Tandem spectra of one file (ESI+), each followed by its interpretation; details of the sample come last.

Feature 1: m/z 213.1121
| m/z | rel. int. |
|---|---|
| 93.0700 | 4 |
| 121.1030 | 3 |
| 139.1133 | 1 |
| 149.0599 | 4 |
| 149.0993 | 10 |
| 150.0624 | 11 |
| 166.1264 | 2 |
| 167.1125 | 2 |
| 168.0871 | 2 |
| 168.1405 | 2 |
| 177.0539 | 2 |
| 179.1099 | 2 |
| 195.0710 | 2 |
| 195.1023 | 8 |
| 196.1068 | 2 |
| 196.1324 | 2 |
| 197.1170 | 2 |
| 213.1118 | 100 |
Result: Precursor loses H2O to 195.1023, C2H2O3 to 139.1133. Main product ions: 195.1023 C11H15O3+, 149.0599 C9H9O2+, 121.1030 C9H13+, 93.0700 C7H9+. Best ion formula, uncertain: C11H17O4+. RT = 3.2 min

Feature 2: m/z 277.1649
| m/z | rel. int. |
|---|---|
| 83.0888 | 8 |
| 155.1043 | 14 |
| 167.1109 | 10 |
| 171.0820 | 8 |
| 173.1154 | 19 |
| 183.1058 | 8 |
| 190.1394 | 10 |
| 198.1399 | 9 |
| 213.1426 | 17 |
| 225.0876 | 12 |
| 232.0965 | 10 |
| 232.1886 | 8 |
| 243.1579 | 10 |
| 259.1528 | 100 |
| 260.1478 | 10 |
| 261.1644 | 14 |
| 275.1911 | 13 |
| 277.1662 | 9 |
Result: Candidate ion formulas, none certain: C13H25O6+ 0.74; C14H21N4O2+ 0.18. If right, neutral C13H24O6, [M+H]+. If C13H25O6+: fragments: 259.1528 C13H23O5+, 173.1154 C9H17O3+. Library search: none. RT = 3.3 min

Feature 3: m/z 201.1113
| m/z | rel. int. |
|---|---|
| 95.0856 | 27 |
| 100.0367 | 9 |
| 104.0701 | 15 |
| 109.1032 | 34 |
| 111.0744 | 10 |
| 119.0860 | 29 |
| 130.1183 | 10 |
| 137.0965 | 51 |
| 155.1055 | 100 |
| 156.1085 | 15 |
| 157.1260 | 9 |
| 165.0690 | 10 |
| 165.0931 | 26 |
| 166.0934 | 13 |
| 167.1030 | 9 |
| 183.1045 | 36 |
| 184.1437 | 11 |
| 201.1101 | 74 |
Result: Precursor loses CH2O2 to 155.1055, CH2O2 + H2O to 137.0965. Peaks explained: 155.1055 C9H15O2+, 137.0965 C9H13O+, 119.0860 C9H11+. C10H17O4+; most likely C10H16O4 as [M+H]+. No structure assigned. (p = 0.81). RT = 3.4 min

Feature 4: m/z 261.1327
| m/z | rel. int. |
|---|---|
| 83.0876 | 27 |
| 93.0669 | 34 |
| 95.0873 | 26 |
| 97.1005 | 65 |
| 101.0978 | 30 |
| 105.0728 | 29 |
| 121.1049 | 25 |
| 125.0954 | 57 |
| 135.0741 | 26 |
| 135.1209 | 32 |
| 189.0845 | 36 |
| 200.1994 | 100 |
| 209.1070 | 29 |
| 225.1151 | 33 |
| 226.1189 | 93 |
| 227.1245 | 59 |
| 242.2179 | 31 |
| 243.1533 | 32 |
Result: The ion is C12H21O6+. A better scan would help confirm this. RT = 3.4 min

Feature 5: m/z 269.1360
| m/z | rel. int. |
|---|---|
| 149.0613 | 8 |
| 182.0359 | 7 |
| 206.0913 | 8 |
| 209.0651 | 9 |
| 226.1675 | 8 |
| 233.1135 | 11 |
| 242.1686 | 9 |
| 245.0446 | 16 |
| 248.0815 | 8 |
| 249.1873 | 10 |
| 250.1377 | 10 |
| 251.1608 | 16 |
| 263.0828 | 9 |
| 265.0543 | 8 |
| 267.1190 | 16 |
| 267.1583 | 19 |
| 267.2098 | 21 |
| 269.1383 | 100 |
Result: The ion is C12H22NaO5+. Another ion of the same compound would help confirm this. RT = 3.4 min

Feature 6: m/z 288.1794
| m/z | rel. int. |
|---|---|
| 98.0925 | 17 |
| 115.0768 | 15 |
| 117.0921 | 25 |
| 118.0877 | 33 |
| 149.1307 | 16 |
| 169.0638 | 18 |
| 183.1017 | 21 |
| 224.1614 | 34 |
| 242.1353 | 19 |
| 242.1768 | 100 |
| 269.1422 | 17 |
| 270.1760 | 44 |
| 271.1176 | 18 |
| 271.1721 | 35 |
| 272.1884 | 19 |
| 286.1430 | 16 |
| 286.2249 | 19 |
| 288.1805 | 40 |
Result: Precursor loses CH2O2 to 242.1768. Fragments: 242.1768 C13H24NO3+, 183.1017 C10H15O3+, 118.0877 C5H12NO2+, 117.0921 C6H13O2+. Best ion formula, uncertain: C14H26NO5+. RT = 3.4 min

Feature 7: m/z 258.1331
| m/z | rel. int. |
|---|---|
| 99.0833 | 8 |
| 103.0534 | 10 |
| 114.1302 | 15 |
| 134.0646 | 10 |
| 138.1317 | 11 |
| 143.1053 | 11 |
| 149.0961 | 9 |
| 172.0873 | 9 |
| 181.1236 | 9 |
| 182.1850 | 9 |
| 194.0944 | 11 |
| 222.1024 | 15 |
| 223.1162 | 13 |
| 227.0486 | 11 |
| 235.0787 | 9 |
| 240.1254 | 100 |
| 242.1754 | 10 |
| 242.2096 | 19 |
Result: Precursor loses H2O to 240.1254. Candidate ion formulas, none certain: C12H20NO5+ 0.75. If right, neutral C12H19NO5, [M+H]+. If C12H20NO5+: fragment formulas: 240.1254 C12H18NO4+, 143.1053 C8H15O2+, 103.0534 C8H7+. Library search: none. RT = 3.4 min

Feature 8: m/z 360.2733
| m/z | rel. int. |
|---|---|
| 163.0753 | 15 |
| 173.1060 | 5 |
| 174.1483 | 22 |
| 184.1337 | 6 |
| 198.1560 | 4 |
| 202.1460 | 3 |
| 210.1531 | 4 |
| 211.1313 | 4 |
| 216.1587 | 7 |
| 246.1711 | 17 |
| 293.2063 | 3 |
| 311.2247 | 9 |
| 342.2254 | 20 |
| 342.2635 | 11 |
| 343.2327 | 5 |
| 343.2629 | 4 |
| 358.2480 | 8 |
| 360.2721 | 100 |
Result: Precursor loses H2O to 342.2635. No formula scored well. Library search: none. RT = 3.5 min

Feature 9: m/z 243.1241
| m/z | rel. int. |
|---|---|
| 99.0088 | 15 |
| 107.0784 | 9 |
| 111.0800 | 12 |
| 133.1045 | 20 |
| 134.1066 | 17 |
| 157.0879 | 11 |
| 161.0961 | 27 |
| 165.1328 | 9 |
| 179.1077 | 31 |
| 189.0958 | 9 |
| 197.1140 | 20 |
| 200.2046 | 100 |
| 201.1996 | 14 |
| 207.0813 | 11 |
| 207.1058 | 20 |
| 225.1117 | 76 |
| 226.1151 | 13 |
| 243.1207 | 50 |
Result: Precursor loses CH2O2 + H2O to 179.1077. The ion is C12H19O5+. A better scan would help confirm this. RT = 3.6 min

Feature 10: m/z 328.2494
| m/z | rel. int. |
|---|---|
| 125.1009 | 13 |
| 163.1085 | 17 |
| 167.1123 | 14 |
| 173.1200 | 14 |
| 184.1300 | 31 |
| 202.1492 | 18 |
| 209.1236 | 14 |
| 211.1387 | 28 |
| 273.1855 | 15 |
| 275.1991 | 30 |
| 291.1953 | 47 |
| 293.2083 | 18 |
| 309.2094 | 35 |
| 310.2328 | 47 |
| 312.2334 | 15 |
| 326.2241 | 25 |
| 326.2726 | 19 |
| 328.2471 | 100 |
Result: Best ion formula, uncertain: C18H34NO4+. A better scan would help confirm this. Much of the strong signal is not assigned to this ion. RT = 3.6 min

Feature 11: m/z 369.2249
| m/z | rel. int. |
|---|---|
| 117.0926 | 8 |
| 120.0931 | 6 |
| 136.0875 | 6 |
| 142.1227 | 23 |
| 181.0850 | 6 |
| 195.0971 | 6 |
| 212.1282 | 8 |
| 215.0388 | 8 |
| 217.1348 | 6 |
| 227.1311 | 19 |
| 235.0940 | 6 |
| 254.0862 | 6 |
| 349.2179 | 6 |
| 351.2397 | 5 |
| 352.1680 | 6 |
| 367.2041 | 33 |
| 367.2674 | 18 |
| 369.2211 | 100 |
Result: Precursor loses HF to 349.2179. Small ions: 117.0926 C6H13O2+. No formula scored well. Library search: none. RT = 3.7 min

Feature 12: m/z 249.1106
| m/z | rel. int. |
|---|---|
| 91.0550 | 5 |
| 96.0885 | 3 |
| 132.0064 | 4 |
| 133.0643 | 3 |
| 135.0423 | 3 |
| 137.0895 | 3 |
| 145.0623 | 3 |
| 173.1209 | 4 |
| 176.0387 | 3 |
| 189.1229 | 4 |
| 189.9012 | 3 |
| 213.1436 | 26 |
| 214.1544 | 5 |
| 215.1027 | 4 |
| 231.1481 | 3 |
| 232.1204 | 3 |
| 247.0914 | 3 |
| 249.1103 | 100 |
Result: The ion is C12H18NaO4+. Another ion of the same compound would help confirm this. RT = 3.7 min

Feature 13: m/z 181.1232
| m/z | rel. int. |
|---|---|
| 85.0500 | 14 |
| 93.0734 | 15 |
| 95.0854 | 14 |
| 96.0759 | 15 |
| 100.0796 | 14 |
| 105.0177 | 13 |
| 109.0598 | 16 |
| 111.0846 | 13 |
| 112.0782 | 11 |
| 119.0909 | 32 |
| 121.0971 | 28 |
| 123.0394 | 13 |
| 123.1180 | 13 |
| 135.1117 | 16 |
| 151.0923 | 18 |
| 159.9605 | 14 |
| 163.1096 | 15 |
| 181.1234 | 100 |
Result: Best ion formula, uncertain: C11H17O2+. A better scan would help confirm this. RT = 3.8 min

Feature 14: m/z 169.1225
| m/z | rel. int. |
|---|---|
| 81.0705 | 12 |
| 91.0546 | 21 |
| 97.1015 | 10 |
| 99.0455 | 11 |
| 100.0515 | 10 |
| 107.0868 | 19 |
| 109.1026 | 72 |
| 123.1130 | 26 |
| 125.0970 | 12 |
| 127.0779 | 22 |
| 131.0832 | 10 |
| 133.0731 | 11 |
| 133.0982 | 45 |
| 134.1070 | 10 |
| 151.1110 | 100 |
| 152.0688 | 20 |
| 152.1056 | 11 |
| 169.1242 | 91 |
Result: Precursor loses C2H4O2 to 109.1026. Peaks explained: 151.1110 C10H15O+, 109.1026 C8H13+, 91.0546 C7H7+. C10H17O2+; most likely C10H16O2 as [M+H]+. No structure assigned. (p = 0.90). RT = 3.8 min.
Structure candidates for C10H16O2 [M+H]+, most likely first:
  UNII-X12NB2ST6R, CCC=CCCC1CCC(=O)O1: 0.23
  5-hex-4-enyloxolan-2-one, CC=CCCCC1CCC(=O)O1: 0.16
  none of these: 0.61

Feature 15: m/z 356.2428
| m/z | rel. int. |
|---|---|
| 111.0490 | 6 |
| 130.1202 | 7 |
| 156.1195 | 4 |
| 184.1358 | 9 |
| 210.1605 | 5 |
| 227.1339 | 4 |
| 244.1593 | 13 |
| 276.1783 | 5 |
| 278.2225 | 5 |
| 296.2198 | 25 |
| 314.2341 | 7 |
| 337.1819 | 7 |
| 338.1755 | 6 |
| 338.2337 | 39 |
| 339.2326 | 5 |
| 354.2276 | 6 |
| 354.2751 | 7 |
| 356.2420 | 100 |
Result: Precursor loses H2O to 338.2337, C2H2O to 314.2341. No formula scored well. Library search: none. RT = 3.8 min

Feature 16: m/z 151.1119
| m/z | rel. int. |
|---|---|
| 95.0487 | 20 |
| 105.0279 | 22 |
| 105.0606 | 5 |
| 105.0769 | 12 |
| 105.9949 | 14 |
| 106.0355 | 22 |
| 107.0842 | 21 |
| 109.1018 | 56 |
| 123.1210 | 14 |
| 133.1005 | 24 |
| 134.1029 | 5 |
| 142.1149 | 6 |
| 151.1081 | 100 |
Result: Precursor loses C2H2O to 109.1018, C4H8 to 95.0487. Small ions: 109.1018 C8H13+. No formula scored well. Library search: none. RT = 3.8 min

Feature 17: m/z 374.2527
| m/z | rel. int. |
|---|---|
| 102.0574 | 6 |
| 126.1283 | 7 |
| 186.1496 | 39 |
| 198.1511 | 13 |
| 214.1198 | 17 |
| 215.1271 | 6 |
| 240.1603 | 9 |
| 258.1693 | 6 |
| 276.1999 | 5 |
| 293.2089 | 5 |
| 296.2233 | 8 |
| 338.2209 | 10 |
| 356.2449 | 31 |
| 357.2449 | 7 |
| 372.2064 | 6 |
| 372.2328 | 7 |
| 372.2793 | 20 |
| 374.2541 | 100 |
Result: Precursor loses H2O to 356.2449. Small ions: 126.1283 C8H16N+. No formula scored well. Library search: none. RT = 3.8 min

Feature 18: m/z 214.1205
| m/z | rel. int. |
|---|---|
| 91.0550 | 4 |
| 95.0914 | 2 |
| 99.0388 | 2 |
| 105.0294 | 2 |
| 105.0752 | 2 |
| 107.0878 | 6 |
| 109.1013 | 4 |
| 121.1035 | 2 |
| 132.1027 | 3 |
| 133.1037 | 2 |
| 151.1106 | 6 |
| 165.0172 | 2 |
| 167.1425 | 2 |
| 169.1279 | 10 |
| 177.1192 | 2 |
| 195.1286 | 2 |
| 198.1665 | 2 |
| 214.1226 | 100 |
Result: The ion is C12H17NNaO+. Another ion of the same compound would help confirm this. RT = 3.8 min

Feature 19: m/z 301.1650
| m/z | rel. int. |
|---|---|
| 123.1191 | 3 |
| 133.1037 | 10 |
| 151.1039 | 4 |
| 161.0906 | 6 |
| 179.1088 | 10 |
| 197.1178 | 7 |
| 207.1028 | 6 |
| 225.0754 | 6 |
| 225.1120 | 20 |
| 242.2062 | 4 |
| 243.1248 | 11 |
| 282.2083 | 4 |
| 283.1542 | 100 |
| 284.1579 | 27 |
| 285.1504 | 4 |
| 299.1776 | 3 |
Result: Precursor loses H2O to 283.1542. No formula scored well. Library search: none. RT = 3.8 min

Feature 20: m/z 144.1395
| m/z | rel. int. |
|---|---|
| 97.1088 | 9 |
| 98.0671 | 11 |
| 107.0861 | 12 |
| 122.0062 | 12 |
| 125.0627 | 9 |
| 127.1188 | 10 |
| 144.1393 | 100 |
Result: Best ion formula, uncertain: C8H18NO+. A better scan would help confirm this. RT = 3.8 min

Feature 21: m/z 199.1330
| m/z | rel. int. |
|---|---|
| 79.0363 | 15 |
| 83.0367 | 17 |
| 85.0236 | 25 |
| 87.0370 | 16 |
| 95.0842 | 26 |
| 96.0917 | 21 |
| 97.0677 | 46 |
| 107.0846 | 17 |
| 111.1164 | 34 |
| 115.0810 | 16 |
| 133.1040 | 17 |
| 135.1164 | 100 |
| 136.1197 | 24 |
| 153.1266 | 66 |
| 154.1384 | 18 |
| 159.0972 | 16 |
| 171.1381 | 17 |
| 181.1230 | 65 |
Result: Precursor loses H2O to 181.1230, CO to 171.1381, CH2O2 + H2O to 135.1164. Assigned ions: 181.1230 C11H17O2+, 153.1266 C10H17O+, 135.1164 C10H15+, 111.1164 C8H15+, 107.0846 C8H11+, 95.0842 C7H11+. The ion is C11H19O3+. Much of the strong signal is not assigned to this ion. RT = 3.9 min

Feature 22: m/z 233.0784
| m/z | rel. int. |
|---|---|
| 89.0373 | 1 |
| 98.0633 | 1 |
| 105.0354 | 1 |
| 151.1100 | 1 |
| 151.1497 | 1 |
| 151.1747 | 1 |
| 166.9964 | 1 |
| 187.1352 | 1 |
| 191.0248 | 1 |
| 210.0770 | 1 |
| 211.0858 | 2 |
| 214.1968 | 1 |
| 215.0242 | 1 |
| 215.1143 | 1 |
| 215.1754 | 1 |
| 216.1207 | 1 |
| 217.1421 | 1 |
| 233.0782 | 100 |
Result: Best ion formula, uncertain: C11H14NaO4+. Another ion of the same compound would help confirm this. RT = 3.9 min

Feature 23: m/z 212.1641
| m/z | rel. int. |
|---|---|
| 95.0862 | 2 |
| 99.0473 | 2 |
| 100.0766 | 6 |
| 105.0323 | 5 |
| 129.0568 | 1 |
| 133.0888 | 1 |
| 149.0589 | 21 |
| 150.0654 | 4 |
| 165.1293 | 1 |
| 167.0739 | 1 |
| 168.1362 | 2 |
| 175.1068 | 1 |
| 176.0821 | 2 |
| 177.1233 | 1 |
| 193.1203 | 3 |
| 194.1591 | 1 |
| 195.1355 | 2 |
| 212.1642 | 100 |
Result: Peaks explained: 165.1293 C11H17O+, 105.0323 C7H5O+, 100.0766 C5H10NO+, 95.0862 C7H11+. Best ion formula, uncertain: C12H22NO2+. RT = 3.9 min

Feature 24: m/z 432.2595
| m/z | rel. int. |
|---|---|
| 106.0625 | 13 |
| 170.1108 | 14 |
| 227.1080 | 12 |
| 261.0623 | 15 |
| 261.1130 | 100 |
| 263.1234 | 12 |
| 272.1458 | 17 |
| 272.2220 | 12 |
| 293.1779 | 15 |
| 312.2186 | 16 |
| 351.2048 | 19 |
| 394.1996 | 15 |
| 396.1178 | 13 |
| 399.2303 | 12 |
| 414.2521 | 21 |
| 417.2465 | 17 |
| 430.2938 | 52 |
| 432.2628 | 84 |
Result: Precursor loses H2O to 414.2521. Best ion formula, uncertain: C21H38NO8+. Another ion of the same compound would help confirm this. RT = 3.9 min

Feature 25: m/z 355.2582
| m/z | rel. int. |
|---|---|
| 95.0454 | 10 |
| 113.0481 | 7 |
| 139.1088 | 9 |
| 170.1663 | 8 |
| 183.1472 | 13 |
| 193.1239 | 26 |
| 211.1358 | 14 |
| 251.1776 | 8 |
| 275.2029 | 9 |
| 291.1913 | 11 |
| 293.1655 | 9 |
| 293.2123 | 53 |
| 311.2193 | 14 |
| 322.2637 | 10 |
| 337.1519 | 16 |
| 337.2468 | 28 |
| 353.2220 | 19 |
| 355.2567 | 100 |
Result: Precursor loses H2O to 337.2468. Candidate ion formulas, none certain: C19H35N2O4+ 0.86. If right, neutral C19H34N2O4, [M+H]+. If C19H35N2O4+: main product ions: 337.2468 C19H33N2O3+, 311.2193 C18H31O4+, 293.2123 C18H29O3+, 193.1239 C12H17O2+. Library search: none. RT = 4.0 min

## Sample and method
Organism: Homo sapiens
Acquired on: maXis
Extract: 80% methanol
Method: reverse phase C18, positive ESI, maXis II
Material: skin swab
Clinical group: deceased
Treatment: decomposition of donor body outdoors
Title: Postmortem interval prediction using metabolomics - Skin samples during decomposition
